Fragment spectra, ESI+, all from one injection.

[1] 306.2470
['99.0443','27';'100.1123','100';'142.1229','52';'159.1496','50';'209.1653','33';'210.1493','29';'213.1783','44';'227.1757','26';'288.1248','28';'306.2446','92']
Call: Small ions: 100.1123 C6H14N+, 99.0443 C5H7O2+. No confident formula. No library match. RT = 4.5 min

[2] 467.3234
['96.0790','32';'97.0630','15';'209.1652','12' C12H21N2O+;'210.1491','48' C12H20NO2+;'227.1759','11' C12H23N2O2+;'336.2283','9' C18H30N3O3+;'337.2126','20' C18H29N2O4+;'354.2391','42' C18H32N3O4+;'449.3127','100' C24H41N4O4+ (H2O lost);'467.3238','20' C24H43N4O5+ (precursor)]
Call: Likely formula C24H42N4O5 ([M+H]+, ion C24H43N4O5+). Likely class: Lactams. RT = 4.1 min

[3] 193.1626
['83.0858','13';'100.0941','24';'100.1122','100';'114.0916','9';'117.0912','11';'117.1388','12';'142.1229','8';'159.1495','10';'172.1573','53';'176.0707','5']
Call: Small ions: 117.1388 C6H17N2+. No confident formula. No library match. RT = 3.5 min

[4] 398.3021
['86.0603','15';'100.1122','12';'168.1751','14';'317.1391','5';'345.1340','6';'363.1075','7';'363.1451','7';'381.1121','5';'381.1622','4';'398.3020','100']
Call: Formula candidates: C21H40N3O4+ (score 0.67, explains 41%). The first would be C21H39N3O4 as [M+H]+. Under C21H40N3O4+: peaks explained: 168.1751 C11H22N+, 100.1122 C6H14N+, 86.0603 C4H8NO+. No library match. RT = 3.8 min

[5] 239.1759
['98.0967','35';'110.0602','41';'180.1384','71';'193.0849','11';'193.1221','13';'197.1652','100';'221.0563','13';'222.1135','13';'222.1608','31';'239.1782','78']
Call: Neutral losses: C2H2O to 197.1652. Formula candidates: C13H23N2O2+ (score 0.82, explains 67%). The first would be C13H22N2O2 as [M+H]+. Under C13H23N2O2+: peaks explained: 197.1652 C11H21N2O+, 193.1221 C12H17O2+, 180.1384 C11H18NO+, 110.0602 C6H8NO+, 98.0967 C6H12N+. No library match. RT = 3.6 min

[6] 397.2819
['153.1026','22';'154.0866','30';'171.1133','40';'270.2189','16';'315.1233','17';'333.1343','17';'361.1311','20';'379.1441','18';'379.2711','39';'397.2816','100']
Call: Best ion formula, uncertain: C20H37N4O4+. RT = 3.8 min

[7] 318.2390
['96.0809','5' C6H10N+;'111.0441','7' C6H7O2+;'114.0915','100' C6H12NO+;'115.0754','3';'131.1180','5' C6H15N2O+;'143.0704','3';'206.1178','4';'224.1283','8';'241.1550','36' C12H21N2O3+ (C3H11NO lost);'273.1812','46' C13H25N2O4+ (C2H7N lost)]
Call: Likely formula C15H28N2O4 ([M+NH4]+, ion C15H32N3O4+). RT = 3.9 min

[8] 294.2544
['83.0856','2' C6H11+;'100.1122','16' C6H14N+;'110.0602','2' C6H8NO+;'117.1387','2' C6H17N2+;'139.0865','3' C7H11N2O+;'209.1652','3' C12H21N2O+ (C5H11N lost);'226.1917','20' C12H24N3O+ (C5H8 lost);'276.1228','3';'276.1609','2';'294.2542','100' C17H32N3O+ (precursor)]
Call: Likely formula C17H31N3O ([M+H]+, ion C17H32N3O+). RT = 4.1 min

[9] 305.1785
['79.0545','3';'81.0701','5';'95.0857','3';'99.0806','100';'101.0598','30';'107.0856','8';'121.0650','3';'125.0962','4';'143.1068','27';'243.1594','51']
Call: Formula candidates: C15H29O4S+ (score 0.72, explains 90%). The first would be C15H28O4S as [M+H]+. Under C15H29O4S+: main product ions: 243.1594 C13H23O4+, 143.1068 C8H15O2+, 107.0856 C8H11+, 101.0598 C5H9O2+, 99.0806 C6H11O+, 81.0701 C6H9+. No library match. RT = 4.0 min

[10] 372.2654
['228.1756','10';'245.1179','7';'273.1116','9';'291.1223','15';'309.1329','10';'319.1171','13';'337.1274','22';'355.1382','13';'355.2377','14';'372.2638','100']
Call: Neutral losses: NH3 to 355.2377. No confident formula. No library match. RT = 4.5 min

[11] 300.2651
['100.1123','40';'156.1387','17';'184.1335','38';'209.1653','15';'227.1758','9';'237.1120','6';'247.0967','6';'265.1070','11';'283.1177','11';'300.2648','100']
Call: Formula candidates: C16H34N3O2+ (score 0.56, explains 44%). The first would be C16H33N3O2 as [M+H]+. Under C16H34N3O2+: fragments: 227.1758 C12H23N2O2+, 184.1335 C10H18NO2+, 156.1387 C9H18NO+, 100.1123 C6H14N+. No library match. RT = 3.8 min

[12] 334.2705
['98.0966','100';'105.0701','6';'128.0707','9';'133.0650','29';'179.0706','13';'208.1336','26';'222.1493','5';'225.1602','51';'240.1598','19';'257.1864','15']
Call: Small ions: 128.0707 C6H10NO2+, 105.0701 C8H9+, 98.0966 C6H12N+. Formula candidates: C16H36N3O4+ (score 0.10, explains 54%). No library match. RT = 4.4 min

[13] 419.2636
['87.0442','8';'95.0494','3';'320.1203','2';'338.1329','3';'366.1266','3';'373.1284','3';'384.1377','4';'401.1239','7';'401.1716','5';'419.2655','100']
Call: Best ion formula, uncertain: C20H36N4NaO4+. Another ion of the same compound would help confirm this. RT = 3.8 min

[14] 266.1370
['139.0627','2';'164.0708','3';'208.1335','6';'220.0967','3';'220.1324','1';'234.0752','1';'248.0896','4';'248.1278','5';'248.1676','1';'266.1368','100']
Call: Best ion formula, uncertain: C12H21NNaO4+. Another ion of the same compound would help confirm this. RT = 3.8 min

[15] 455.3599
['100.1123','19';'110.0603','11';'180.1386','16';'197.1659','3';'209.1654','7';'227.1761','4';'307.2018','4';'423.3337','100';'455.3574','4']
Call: Neutral losses: CH4O to 423.3337. Formula candidates: C24H47N4O4+ (score 0.75, explains 75%). The first would be C24H46N4O4 as [M+H]+. Under C24H47N4O4+: assigned ions: 423.3337 C23H43N4O3+, 209.1654 C12H21N2O+, 180.1386 C11H18NO+, 110.0603 C6H8NO+, 100.1123 C6H14N+. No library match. RT = 4.6 min

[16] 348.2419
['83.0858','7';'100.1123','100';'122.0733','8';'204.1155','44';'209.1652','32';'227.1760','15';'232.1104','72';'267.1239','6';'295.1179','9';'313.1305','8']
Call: Small ions: 100.1123 C6H14N+, 83.0858 C6H11+. No confident formula. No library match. RT = 4.6 min

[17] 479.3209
['93.0701','3' C7H9+;'107.0854','3' C8H11+;'109.0648','4' C7H9O+;'143.0856','3' C11H11+;'184.1699','16' C11H22NO+;'185.1732','6';'369.1337','3';'443.1351','3';'461.1894','6';'479.3214','100' C23H44N4NaO5+ (precursor)]
Call: Likely formula C23H44N4O5 ([M+Na]+, ion C23H44N4NaO5+). Another ion of the same compound would help confirm this. RT = 4.2 min

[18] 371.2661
['100.1122','14' C6H14N+;'128.0708','17' C6H10NO2+ from *C(=O)CCCCC(N)=O;'182.1542','22' C11H20NO+;'209.1652','9' C12H21N2O+;'210.1492','100' C12H20NO2+;'227.1758','24' C12H23N2O2+ from *CCCCCCNC(=O)CCCCC(N)=O;'244.2023','19' C12H26N3O2+ from *NCCCCCCNC(=O)CCCCC(N)=O;'337.2127','33';'354.2393','40' C18H32N3O4+ (NH3 lost);'371.2661','27' C18H35N4O4+ (precursor)]
Call: Likely N'-[6-[(6-amino-6-oxohexanoyl)amino]hexyl]hexanediamide, NC(=O)CCCCC(=O)NCCCCCCNC(=O)CCCCC(N)=O (C18H34N4O4, [M+H]+). RT = 3.4 min.
Structure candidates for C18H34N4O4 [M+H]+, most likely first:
- N'-[6-[(6-amino-6-oxohexanoyl)amino]hexyl]hexanediamide, NC(=O)CCCCC(=O)NCCCCCCNC(=O)CCCCC(N)=O 76%
- other 24%

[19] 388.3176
['98.0966','18' C6H12N+;'100.1122','39' C6H14N+;'209.1652','26' C12H21N2O+;'227.1758','27' C12H23N2O2+;'307.1179','5';'324.2652','100' C18H34N3O2+ (C2H8O2 lost);'335.1126','4';'353.1234','7';'353.1606','4';'356.2914','16' C19H38N3O3+ (CH4O lost)]
Call: Likely formula C20H41N3O4 ([M+H]+, ion C20H42N3O4+). RT = 4.3 min

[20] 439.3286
['83.0859','3' C6H11+;'100.1123','32' C6H14N+;'114.0552','13' C5H8NO2+;'196.1336','24' C11H18NO2+;'209.1653','11' C12H21N2O+;'213.1602','4' C11H21N2O2+;'227.1761','5' C12H23N2O2+;'323.1977','7' C17H27N2O4+;'421.3183','6' C23H41N4O3+ (H2O lost);'439.3287','100' C23H43N4O4+ (precursor)]
Call: Likely formula C23H42N4O4 ([M+H]+, ion C23H43N4O4+). RT = 4.5 min.
Structure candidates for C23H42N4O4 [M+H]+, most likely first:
- O=C1CCCCC(=O)NCCCCCCNC(=O)CCCC(=O)NCCCCCCN1 (in silico) 17%
- other 83%

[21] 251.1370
['117.0912','11' C6H13O2+;'149.0689','32' C6H10N2NaO+;'150.0529','3' C6H9NNaO2+;'168.0634','56' C6H11NNaO3+ (C5H9N lost);'191.1066','2';'193.0838','2' C9H14NaO3+ (C2H6N2 lost);'205.1213','2';'233.1184','2';'251.1374','100' C11H20N2NaO3+ (precursor)]
Call: Best ion formula, uncertain: C11H20N2NaO3+. RT = 4.5 min

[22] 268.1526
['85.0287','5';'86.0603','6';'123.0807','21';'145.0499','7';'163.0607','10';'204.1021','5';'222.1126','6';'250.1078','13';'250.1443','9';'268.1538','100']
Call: Small ions: 163.0607 C6H11O5+, 145.0499 C6H9O4+, 86.0603 C4H8NO+, 85.0287 C4H5O2+. Often a marker: 163.0607 (hexose oxonium); isomers are possible. No confident formula. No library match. RT = 3.8 min

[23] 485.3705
['100.0394','26' C4H6NO2+;'100.1123','73' C6H14N+;'142.1230','77' C8H16NO+;'182.1179','55' C10H16NO2+;'209.1652','31' C12H21N2O+;'210.1494','94' C12H20NO2+;'269.1865','40' C14H25N2O3+;'309.1817','29';'467.3223','73';'485.3697','100' C25H49N4O5+ (precursor)]
Call: Likely formula C25H48N4O5 ([M+H]+, ion C25H49N4O5+). This scan alone may not settle the call. RT = 4.6 min

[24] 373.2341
['100.1122','18' C6H14N+;'111.0442','9' C6H7O2+;'114.0915','65' C6H12NO+;'128.0707','14' C6H10NO2+;'182.1542','33' C11H20NO+;'210.1491','100' C12H20NO2+;'228.1598','23' C12H22NO3+;'337.2127','31' C18H29N2O4+ (2 H2O lost);'355.2234','21' C18H31N2O5+ (H2O lost);'373.2337','15' C18H33N2O6+ (precursor)]
Call: Tentatively O=C(O)CCCCC(=O)NCCCCCCNC(=O)CCCCC(=O)O or a related isomer (C18H32N2O6, [M+H]+). Likely class: Carboxylic acids and derivatives. RT = 4.5 min.
Structure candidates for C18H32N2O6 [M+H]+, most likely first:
- O=C(O)CCCCC(=O)NCCCCCCNC(=O)CCCCC(=O)O 25%
- other 75%

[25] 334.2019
['235.0970','2' C13H15O4+ (C6H13N lost);'236.1765','4' C15H24O2+•;'253.1078','3';'254.1871','3';'281.1030','4';'299.1133','4';'316.1219','4';'316.1584','2';'316.1921','2' C19H26NO3+ (H2O lost);'334.2026','100' C19H28NO4+ (precursor)]
Call: Best ion formula, uncertain: C19H28NO4+. RT = 3.9 min

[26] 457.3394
['100.1124','28' C6H14N+;'114.0549','8' C5H8NO2+;'196.1337','18' C11H18NO2+;'209.1651','9' C12H21N2O+;'343.3082','10';'358.1354','6';'421.1505','8';'422.1530','8';'439.3271','11' C23H43N4O4+ (H2O lost);'457.3395','100' C23H45N4O5+ (precursor)]
Call: Likely formula C23H44N4O5 ([M+H]+, ion C23H45N4O5+). This scan alone may not settle the call. RT = 3.7 min

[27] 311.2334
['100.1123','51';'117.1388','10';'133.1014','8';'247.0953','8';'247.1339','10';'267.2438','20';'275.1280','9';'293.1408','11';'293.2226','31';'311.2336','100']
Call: Neutral losses: H2O to 293.2226, CO2 to 267.2438. Formula candidates: C17H31N2O3+ (score 0.81, explains 40%). The first would be C17H30N2O3 as [M+H]+. Under C17H31N2O3+: fragments: 293.2226 C17H29N2O2+, 267.2438 C16H31N2O+, 133.1014 C10H13+, 117.1388 C6H17N2+, 100.1123 C6H14N+. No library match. RT = 4.5 min

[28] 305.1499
['81.0702','6' C6H9+;'99.0806','100' C6H11O+;'101.0599','30' C5H9O2+;'107.0857','8' C8H11+;'143.1068','27' C8H15O2+;'161.1076','8' C10H13N2+;'243.1596','45';'245.1292','15' C14H17N2O2+ (C2H4O2 lost);'273.1234','8' C15H17N2O3+ (CH4O lost);'305.1500','30' C16H21N2O4+ (precursor)]
Call: Best ion formula, uncertain: C16H21N2O4+. RT = 3.9 min

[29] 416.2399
['100.0395','41' C4H6NO2+;'182.0818','55' C9H12NO3+;'182.1179','100' C10H16NO2+;'309.1814','50' C16H25N2O4+;'327.1921','38' C16H27N2O5+ (C3H7NO2 lost);'335.1129','32';'363.1076','30';'381.1158','43';'398.2297','83' C19H32N3O6+ (H2O lost);'416.2396','46' C19H34N3O7+ (precursor)]
Call: Best ion formula, uncertain: C19H34N3O7+. RT = 3.7 min

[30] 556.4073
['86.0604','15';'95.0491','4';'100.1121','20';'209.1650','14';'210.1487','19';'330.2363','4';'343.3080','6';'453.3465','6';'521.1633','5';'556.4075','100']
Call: Small ions: 100.1121 C6H14N+, 95.0491 C6H7O+, 86.0604 C4H8NO+. No confident formula. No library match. RT = 3.9 min

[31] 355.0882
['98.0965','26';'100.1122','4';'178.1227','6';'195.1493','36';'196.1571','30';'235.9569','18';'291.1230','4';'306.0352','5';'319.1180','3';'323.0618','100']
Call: Neutral losses: CH4O to 323.0618. Small ions: 98.0965 C6H12N+. Formula candidates: C16H20ClN2O3S+ (score 0.43, explains 83%). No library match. RT = 4.3 min

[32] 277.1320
['100.0759','6' C5H10NO+;'128.0708','10' C6H10NO2+;'132.0577','12' C6H11ClN+;'150.0685','11' C6H13ClNO+;'231.1167','7';'232.1106','74' C11H19ClNO2+ (CH3NO lost);'233.1292','6';'245.0929','5';'259.1081','10';'260.1054','100' C12H19ClNO3+ (NH3 lost)]
Call: Best ion formula, uncertain: C12H22ClN2O3+. RT = 3.6 min

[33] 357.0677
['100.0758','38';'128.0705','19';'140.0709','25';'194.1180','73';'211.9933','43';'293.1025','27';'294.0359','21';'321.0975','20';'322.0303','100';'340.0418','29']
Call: Neutral losses: NH3 to 340.0418, H2O + NH3 to 322.0303. Small ions: 140.0709 C7H10NO2+, 128.0705 C6H10NO2+, 100.0758 C5H10NO+. Formula candidates: C15H18ClN2O4S+ (score 0.28, explains 70%); C14H18N2O5PS+ (score 0.15, explains 70%). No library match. RT = 3.6 min

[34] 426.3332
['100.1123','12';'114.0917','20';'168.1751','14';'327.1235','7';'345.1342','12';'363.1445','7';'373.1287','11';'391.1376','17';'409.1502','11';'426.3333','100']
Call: Small ions: 168.1751 C11H22N+, 114.0917 C6H12NO+, 100.1123 C6H14N+. No confident formula. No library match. RT = 4.5 min

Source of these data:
Source given for the study: environmental samples
Instrument: Q Exactive
Preparation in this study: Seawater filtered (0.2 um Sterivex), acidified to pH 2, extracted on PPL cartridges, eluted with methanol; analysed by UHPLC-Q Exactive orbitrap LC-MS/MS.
Run details: extract: PPL solid-phase extraction, methanol eluate; setting: dark incubation experiment; material: seawater dissolved organic matter extract
Dataset: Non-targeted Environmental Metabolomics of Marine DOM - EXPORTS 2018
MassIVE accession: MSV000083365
